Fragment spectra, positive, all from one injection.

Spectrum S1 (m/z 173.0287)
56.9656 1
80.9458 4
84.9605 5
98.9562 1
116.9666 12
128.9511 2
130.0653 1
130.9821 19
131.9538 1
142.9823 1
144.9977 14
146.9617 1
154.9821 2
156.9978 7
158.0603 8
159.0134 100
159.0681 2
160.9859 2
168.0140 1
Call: Reads as magnesium adduct ion (MgC4H6N4ONa+). (p = 0.83).

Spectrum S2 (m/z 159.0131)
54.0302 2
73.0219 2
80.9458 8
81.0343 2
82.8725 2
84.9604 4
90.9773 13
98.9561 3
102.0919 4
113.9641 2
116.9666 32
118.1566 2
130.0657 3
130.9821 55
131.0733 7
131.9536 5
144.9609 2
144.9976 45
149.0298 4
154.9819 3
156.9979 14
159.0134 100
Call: Reads as inorganic or metal-containing ion. (p = 0.80).

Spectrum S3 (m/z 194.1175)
55.0679 1
56.0099 1
56.9656 1
58.0660 16 C3H8N+
64.9782 2
65.0244 1
79.9956 1
84.0814 1
84.9604 39
102.9708 7
107.0496 3 C7H7O+
120.9814 2
135.0443 56 C8H7O2+
149.0601 1
152.0901 1
186.9360 1
194.1179 100 C11H16NO2+ (precursor)
Call: Tentatively (4-carboxyphenyl)methyl-trimethylazanium, C[N+](C)(C)Cc1ccc(C(=O)O)cc1 (C11H16NO2, [M]+). (p = 0.53).
Possible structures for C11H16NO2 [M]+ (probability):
  (4-carboxyphenyl)methyl-trimethylazanium, C[N+](C)(C)Cc1ccc(C(=O)O)cc1 (0.53)
  (3-carboxyphenyl)methyl-trimethylazanium, C[N+](C)(C)Cc1cccc(C(=O)O)c1 (0.05)
  something else (0.42)

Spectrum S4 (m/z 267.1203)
84.9604 14
97.0286 5 C5H5O2+
109.0647 5 C7H9O+
139.1058 5
140.9589 5
179.1048 6 C9H16NaO2+
193.8571 6
207.0994 7 C10H16NaO3+
209.0789 23 C9H14NaO4+
212.1487 6
225.2321 5
267.1208 100 C12H20NaO5+ (precursor)
Call: Ion formula probably C12H20NaO5+. (p = 0.53).

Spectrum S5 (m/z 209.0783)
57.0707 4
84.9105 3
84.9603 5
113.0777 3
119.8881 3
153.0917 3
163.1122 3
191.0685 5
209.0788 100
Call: Ion formula probably C9H14NaO4+. This spectrum alone may not be enough to confirm it.

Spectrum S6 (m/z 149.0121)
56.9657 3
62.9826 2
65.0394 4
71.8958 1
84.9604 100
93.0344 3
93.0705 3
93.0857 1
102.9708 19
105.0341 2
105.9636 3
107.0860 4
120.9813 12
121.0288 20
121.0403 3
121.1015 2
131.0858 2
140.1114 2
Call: Precursor loses C2H4 to 120.9813, C2H6O to 102.9708.

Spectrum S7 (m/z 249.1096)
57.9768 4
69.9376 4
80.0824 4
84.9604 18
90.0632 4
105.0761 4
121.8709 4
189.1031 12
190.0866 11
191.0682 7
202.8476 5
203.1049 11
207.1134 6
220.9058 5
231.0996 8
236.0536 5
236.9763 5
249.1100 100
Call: Ion formula C12H18NaO4+; adduct and structure open. This ion alone may not settle the call.

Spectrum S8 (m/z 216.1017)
73.0196 3
80.9485 12
82.0148 4
84.9603 10
127.0642 3
155.0737 4
157.0262 30
159.0679 7 C10H9NO+•
174.0916 47 C11H12NO+
198.0916 12 C13H12NO+
202.0388 8
216.1021 100 C13H14NO2+ (precursor)
Call: Ion C13H14NO2+, likely [M+H]+ of C13H13NO2; structure open. (p = 0.88).
Possible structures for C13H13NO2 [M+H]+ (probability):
  CC(=O)Nc1cc(C)c(O)c2ccccc12 (0.12)
  CC(=O)c1c(C)n2c3c(cccc13)OCC2 (0.04)
  something else (0.84)

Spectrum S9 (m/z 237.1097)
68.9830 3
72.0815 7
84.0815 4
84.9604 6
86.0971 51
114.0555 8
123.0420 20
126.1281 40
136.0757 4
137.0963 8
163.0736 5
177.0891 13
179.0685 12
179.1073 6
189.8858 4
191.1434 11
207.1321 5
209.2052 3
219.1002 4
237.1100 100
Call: Precursor loses C2H4O2 to 177.0891. Fragments with one fitting formula: 137.0963 C9H13O+, 114.0555 C5H8NO2+.

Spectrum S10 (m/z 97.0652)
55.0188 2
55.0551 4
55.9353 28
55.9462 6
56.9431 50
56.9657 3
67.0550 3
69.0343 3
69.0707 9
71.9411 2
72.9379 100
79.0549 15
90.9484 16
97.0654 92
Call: Precursor loses H2O to 79.0549. Fragments with one fitting formula: 79.0549 C6H7+.

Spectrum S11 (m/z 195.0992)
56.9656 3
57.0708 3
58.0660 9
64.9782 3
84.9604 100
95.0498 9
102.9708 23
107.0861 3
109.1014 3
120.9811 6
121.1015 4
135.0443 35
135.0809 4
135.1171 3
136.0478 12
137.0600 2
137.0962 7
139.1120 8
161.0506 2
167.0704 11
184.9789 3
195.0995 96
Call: Ion formula probably C9H16NaO3+. This spectrum alone may not be enough to confirm it.

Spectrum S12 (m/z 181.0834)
50.9094 1
56.9656 1
66.9400 1
84.1095 2
84.9604 10
90.1020 2
107.0862 2
107.9253 1
121.1018 3
123.0420 100 C5H8NaO2+
123.0809 5 C8H11O+
135.0805 2
139.0757 3
149.0236 2
156.9978 1
158.0176 3
159.0132 8
181.0838 52 C8H14NaO3+ (precursor)
Call: Ion formula probably C8H14NaO3+. (p = 0.87).
Possible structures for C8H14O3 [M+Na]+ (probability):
  1-hydroxypropyl 2-methylbut-2-enoate, CC=C(C)C(=O)OC(O)CC (0.27)
  4-hydroxy-4-methylheptane-2,6-dione, CC(=O)CC(C)(O)CC(C)=O (0.09)
  1-hydroxypropyl 3-methylbut-2-enoate, CCC(O)OC(=O)C=C(C)C (0.07)
  6-hydroxy-6-methylheptane-2,4-dione, CC(=O)CC(=O)CC(C)(C)O (0.06)
  something else (0.51)

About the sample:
Instrument: Q Exactive
Preparation in this study: Chemical standards in a 96-well plate, analysed by LC-MS/MS on a Q Exactive, positive mode (p).
Method: Q Exactive, positive mode, LC-MS/MS
Run type: standard
Data set: MSMS-Chooser - GNPS00006
